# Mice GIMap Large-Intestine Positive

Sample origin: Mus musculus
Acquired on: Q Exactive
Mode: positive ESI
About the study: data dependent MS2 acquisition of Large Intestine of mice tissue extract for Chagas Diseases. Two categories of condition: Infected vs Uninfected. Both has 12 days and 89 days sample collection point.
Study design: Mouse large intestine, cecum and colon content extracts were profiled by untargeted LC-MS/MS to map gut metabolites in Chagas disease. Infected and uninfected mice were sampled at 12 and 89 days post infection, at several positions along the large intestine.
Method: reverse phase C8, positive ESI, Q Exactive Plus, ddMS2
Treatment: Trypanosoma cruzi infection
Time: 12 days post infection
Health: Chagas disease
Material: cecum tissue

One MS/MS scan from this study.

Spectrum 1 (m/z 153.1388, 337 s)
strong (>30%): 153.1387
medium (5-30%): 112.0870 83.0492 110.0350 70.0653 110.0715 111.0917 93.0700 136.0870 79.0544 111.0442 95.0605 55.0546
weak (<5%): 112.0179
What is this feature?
Ion formula C9H17N2+; adduct and structure open. This scan alone may not settle the call.
